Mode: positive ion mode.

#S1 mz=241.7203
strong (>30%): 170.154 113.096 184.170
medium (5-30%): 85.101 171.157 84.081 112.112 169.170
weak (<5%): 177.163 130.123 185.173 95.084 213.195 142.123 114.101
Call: No confident formula. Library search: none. Elutes at 7.4 min.

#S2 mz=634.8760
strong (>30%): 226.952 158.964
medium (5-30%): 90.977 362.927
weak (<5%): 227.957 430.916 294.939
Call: Reads as inorganic or metal-containing ion. Confidence 0.80. Elutes at 12.3 min.

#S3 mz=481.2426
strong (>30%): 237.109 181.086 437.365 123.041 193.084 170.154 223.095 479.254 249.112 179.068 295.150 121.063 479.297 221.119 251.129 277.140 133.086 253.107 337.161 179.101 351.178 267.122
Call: Small ions: 170.154 C10H20NO+, 133.086 C6H13O3+. Commonly read as 133.086 (polyethylene glycol unit), though other structures fit. No confident formula. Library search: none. Elutes at 9.9 min.

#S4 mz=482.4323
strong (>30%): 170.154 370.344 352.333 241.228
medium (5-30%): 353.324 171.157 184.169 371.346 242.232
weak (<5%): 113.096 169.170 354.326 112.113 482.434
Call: Ion formula probably C28H56N3O3+. This ion alone may not settle the call. Confidence 0.62. Elutes at 7.3 min.
Fragment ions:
  170.154 C10H20NO+
  184.169 C11H22NO+
  241.228 C14H29N2O+
  352.333 C21H42N3O+ (loss of C7H14O2)
  370.344 C21H44N3O2+ (loss of C7H12O)
  482.434 precursor

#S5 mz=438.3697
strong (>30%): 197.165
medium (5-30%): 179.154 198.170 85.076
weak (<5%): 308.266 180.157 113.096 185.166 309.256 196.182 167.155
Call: Ranked ion formulas (unconfirmed): C25H48N3O3+ (score 0.36, explains 47%). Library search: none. Elutes at 7.6 min.

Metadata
MS platform: maXis
Preparation in this study: Fatty acids chemically coupled to amines; crude mixtures analysed by LC-MS/MS on a Bruker maXis Q-ToF in positive mode, Kinetex polar C18 column, water/acetonitrile with 0.1% formic acid gradient.
This injection: run type: standard; method: LC-MS/MS positive mode, maXis Q-ToF; material: synthetic N-acyl amide mixture from C7:0 fatty acid
Project: Synthetic mixtures of acyl amides
MassIVE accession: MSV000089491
